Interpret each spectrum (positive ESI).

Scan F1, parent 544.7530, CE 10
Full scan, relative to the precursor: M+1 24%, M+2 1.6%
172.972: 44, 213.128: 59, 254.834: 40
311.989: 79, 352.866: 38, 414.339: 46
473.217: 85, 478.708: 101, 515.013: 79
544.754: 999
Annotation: Reads as multiply charged ion. This ion alone may not settle the call. Retention 4.6 min.

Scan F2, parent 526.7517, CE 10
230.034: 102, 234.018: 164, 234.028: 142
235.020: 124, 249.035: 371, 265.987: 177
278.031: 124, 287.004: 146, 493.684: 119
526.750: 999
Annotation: Reads as multiply charged ion. This ion alone may not settle the call. The spectrum may be mixed. Retention 4.5 min.

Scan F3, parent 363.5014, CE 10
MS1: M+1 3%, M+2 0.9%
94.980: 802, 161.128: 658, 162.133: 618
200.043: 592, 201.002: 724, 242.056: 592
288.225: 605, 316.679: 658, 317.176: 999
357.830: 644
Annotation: Reads as multiply charged ion. This ion alone may not settle the call. Retention 4.6 min.

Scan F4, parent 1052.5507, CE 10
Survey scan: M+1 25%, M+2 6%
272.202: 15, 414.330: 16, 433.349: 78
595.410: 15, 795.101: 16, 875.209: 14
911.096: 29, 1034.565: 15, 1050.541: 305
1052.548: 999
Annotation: Tentative composition C50H84NO22+. What was isolated is the M+2 isotope of that ion. Retention 4.6 min.

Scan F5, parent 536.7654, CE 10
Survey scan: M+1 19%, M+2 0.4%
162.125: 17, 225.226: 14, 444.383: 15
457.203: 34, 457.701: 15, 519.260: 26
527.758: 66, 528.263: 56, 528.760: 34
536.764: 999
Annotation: Reads as multiply charged ion. This ion alone may not settle the call. Retention 4.6 min.

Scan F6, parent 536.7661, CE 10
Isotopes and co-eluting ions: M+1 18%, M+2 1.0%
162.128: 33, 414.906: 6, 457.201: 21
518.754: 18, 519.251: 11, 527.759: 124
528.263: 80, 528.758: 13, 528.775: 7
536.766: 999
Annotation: Reads as multiply charged ion. This ion alone may not settle the call. Retention 4.6 min.

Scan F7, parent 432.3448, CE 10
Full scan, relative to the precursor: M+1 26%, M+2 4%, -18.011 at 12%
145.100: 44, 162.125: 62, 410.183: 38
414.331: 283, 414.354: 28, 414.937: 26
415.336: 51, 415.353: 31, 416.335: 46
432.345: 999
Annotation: Tentative composition C27H46NO3+. Retention 4.5 min.

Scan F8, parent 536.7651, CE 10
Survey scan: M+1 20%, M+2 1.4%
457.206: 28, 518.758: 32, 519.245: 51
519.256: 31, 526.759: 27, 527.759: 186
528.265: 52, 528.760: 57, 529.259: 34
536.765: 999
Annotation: Reads as multiply charged ion. This ion alone may not settle the call. Retention 4.5 min.

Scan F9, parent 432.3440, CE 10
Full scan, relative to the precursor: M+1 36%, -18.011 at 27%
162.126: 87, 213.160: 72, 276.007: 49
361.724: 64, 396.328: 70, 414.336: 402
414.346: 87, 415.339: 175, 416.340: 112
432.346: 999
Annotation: Tentative composition C27H46NO3+. A better scan would help confirm this. Retention 4.5 min.

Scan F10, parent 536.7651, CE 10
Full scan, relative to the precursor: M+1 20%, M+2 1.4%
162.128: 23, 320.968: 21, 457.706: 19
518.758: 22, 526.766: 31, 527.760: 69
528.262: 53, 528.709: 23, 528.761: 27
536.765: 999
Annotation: Reads as multiply charged ion. This ion alone may not settle the call. Retention 4.5 min.

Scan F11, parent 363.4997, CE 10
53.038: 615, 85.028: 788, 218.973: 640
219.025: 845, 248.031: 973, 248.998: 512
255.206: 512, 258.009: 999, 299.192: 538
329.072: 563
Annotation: Reads as multiply charged ion. This ion alone may not settle the call. The spectrum may be mixed. Retention 4.5 min.

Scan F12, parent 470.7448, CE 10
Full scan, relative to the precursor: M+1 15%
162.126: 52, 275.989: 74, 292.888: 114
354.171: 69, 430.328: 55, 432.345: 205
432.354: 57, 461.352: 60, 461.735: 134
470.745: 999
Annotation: Reads as multiply charged ion. This ion alone may not settle the call. Retention 4.6 min.

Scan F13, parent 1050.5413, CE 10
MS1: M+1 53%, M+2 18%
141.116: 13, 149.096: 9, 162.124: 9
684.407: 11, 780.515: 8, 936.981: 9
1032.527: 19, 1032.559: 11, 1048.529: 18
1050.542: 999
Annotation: Tentative composition C50H84NO22+. Retention 4.5 min.

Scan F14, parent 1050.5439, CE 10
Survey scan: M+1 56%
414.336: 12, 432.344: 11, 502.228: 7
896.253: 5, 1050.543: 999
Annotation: Tentative composition C50H84NO22+. Class: Steroids and steroid derivatives. Retention 4.6 min.
Annotated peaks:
414.336 C27H44NO2+
432.344 C27H46NO3+
502.228 C23H36NO11+
1050.543 C50H84NO22+ (precursor)

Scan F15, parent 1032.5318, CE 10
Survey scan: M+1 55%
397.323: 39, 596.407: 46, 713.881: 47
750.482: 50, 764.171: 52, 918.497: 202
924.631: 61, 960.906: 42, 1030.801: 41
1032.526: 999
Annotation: Tentative composition C50H82NO21+. A better scan would help confirm this. Retention 4.6 min.

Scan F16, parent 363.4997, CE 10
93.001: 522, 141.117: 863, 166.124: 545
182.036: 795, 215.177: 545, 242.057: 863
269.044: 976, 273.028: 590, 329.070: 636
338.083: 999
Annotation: Reads as multiply charged ion. This ion alone may not settle the call. The spectrum may be mixed. Retention 4.5 min.

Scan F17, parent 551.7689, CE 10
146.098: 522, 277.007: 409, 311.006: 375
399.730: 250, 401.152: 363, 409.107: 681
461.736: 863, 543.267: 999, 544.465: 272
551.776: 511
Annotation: Reads as multiply charged ion. This ion alone may not settle the call. The spectrum may be mixed. Retention 4.5 min.

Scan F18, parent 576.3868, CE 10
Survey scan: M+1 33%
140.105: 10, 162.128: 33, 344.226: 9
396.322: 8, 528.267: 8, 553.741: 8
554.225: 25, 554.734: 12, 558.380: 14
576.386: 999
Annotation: The ion is C33H54NO7+. A better scan would help confirm this. Retention 4.5 min.

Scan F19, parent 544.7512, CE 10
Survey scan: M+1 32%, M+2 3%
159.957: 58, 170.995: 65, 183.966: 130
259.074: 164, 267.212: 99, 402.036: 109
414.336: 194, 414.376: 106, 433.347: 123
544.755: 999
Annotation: Reads as multiply charged ion. This ion alone may not settle the call. Retention 4.5 min.

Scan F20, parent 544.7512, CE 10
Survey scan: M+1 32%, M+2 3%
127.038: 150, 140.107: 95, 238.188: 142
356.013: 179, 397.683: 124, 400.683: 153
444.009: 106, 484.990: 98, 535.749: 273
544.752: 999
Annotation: Reads as multiply charged ion. This ion alone may not settle the call. Retention 4.5 min.

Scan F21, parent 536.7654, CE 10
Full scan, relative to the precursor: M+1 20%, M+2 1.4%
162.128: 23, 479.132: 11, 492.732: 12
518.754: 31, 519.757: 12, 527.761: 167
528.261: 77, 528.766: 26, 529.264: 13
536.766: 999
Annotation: Reads as multiply charged ion. This ion alone may not settle the call. Retention 4.5 min.

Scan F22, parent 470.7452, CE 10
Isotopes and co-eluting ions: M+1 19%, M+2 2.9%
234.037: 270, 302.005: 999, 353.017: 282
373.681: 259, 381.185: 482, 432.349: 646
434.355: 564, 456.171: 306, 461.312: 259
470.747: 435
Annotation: Reads as multiply charged ion. This ion alone may not settle the call. Retention 4.6 min.

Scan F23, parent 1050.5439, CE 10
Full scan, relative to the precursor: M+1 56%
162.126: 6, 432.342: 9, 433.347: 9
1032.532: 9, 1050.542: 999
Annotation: Tentatively Lycoperoside H, CC1CNC2C(C)C3C(CC4C5CCC6CC(OC7OC(CO)C(OC8OC(CO)C(O)C(OC9OCC(O)C(O)C9O)C8OC8OC(CO)C(O)C(O)C8O)C(O)C7O)CCC6(C)C5CCC43C)OC2(O)C1 or a related isomer (C50H83NO22, [M+H]+). A better scan would help confirm this. Retention 4.6 min.
Annotated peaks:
433.347 C31H45O+
1032.532 C50H82NO21+ (H2O lost)
1050.542 C50H84NO22+ (precursor)

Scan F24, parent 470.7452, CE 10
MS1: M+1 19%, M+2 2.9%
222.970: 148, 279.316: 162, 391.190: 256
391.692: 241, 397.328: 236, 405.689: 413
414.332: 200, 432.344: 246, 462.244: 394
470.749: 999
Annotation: Reads as multiply charged ion. This ion alone may not settle the call. Retention 4.6 min.

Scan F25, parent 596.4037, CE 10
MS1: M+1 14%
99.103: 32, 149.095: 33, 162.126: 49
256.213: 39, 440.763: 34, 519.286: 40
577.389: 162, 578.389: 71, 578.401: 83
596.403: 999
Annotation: Tentative composition C33H56NO8+. What was isolated is the M+2 isotope of that ion. Retention 4.6 min.

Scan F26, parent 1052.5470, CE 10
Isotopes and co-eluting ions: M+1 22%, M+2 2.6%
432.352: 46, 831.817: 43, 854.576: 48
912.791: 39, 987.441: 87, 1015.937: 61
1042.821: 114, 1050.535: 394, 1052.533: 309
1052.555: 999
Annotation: Tentative composition C50H84NO22+. What was isolated is the M+2 isotope of that ion. Retention 4.5 min.

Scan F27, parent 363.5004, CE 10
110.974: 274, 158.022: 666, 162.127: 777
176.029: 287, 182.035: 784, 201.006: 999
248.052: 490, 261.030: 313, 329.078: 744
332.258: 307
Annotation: Reads as multiply charged ion. This ion alone may not settle the call. Retention 4.6 min.

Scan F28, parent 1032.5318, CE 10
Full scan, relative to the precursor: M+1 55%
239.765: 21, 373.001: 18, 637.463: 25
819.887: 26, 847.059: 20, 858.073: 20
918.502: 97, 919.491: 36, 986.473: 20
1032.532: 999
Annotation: Tentative composition C50H82NO21+. Retention 4.6 min.
Annotated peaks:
373.001 C13H9O13+
637.463 C37H65O8+
918.502 C45H76NO18+
919.491 C45H75O19+
986.473 C48H74O21+•
1032.532 C50H82NO21+ (precursor)

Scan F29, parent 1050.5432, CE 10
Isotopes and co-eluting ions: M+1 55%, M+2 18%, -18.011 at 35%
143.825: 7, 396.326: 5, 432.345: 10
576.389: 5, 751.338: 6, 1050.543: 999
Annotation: Tentatively Lycoperoside H, CC1CNC2C(C)C3C(CC4C5CCC6CC(OC7OC(CO)C(OC8OC(CO)C(O)C(OC9OCC(O)C(O)C9O)C8OC8OC(CO)C(O)C(O)C8O)C(O)C7O)CCC6(C)C5CCC43C)OC2(O)C1 or a related isomer (C50H83NO22, [M+H]+). A better scan would help confirm this. Retention 4.5 min.
Annotated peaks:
396.326 C27H42NO+
432.345 C27H46NO3+
751.338 C34H55O18+
1050.543 C50H84NO22+ (precursor)

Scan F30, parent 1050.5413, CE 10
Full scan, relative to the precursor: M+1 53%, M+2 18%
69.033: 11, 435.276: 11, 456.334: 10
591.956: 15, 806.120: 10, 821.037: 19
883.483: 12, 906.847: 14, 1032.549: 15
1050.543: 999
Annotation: Tentative composition C50H84NO22+. Retention 4.5 min.

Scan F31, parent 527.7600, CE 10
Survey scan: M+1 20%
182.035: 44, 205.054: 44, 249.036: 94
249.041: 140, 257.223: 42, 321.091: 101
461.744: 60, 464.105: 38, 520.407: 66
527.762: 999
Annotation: No formula scored well. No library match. Retention 4.6 min.

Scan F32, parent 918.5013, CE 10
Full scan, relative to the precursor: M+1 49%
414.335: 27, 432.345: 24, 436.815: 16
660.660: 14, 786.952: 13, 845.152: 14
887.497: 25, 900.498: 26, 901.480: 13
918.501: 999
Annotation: Mass differences fit NH3 to 901.480, H2O to 900.498. No formula scored well. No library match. Retention 4.6 min.

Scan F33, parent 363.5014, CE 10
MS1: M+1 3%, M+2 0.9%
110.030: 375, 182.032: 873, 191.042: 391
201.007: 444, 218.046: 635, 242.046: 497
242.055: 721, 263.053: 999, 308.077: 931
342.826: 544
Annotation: Reads as multiply charged ion. This ion alone may not settle the call. Retention 4.6 min.

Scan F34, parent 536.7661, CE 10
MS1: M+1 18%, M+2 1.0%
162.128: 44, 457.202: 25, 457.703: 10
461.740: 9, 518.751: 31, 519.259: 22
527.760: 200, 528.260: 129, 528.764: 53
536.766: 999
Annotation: Reads as multiply charged ion. This ion alone may not settle the call. Retention 4.6 min.

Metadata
Instrument: Waters SYNAPT G2-S
